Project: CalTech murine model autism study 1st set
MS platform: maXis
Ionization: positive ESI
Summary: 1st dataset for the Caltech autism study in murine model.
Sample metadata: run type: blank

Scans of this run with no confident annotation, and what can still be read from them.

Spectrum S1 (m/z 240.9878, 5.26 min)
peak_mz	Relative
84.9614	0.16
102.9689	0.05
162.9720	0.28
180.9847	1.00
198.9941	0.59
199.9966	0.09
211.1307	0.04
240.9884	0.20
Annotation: Reads as inorganic or metal-containing ion.

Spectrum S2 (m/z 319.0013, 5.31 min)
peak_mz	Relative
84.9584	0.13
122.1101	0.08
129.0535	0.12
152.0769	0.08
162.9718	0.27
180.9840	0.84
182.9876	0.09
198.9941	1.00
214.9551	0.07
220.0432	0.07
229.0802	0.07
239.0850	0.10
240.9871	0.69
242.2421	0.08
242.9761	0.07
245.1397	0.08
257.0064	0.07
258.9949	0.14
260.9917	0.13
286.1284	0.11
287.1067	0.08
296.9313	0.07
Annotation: Reads as iron adduct ion (FeC6H17NO8S+).

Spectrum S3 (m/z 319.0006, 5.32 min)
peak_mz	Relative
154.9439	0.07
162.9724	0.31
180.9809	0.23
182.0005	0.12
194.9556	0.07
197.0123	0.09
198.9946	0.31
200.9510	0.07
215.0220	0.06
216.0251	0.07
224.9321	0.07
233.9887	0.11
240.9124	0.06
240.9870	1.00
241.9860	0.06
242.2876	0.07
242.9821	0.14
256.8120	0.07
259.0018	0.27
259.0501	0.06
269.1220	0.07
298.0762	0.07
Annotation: Reads as iron adduct ion (FeC6H17NO8S+).

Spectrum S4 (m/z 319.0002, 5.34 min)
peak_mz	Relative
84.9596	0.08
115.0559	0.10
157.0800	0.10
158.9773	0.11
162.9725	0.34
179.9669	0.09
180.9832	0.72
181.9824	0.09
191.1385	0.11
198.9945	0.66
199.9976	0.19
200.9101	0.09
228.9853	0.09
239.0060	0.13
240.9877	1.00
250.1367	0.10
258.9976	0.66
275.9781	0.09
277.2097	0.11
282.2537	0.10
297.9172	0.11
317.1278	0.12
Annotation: Reads as iron adduct ion (FeC6H17NO8S+).

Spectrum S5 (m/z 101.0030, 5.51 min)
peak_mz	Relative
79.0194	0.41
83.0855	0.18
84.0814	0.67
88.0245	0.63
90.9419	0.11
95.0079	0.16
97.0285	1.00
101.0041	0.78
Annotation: No annotation.

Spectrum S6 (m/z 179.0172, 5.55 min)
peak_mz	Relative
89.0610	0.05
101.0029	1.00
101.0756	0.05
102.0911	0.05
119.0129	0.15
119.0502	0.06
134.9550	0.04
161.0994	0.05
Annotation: Best ion formula, uncertain: C4H12NaO2S2+. This ion alone may not settle the call.
Fragment ions: 101.0029: C2H6NaOS+ loss of C2H6OS; 134.9550: CH4NaO2S2+ loss of C3H8

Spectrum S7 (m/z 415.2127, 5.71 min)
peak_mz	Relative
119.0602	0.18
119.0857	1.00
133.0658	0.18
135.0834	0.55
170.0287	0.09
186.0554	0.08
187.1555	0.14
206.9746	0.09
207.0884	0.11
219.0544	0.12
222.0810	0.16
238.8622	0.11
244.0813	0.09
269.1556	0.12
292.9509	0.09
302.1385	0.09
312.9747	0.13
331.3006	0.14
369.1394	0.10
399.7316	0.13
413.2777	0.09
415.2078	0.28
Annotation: Best ion formula, uncertain: C24H31O6+. A better scan would help confirm this.

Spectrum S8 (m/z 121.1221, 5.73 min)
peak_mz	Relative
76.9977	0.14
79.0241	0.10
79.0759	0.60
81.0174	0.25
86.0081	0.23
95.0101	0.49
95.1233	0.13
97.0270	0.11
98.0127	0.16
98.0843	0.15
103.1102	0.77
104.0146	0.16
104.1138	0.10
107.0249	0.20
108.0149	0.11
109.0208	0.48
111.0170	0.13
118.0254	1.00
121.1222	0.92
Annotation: Precursor loses H2O to 103.1102, C3H6 to 79.0759. Low-mass fragments fit 103.1102 C6H15O+.
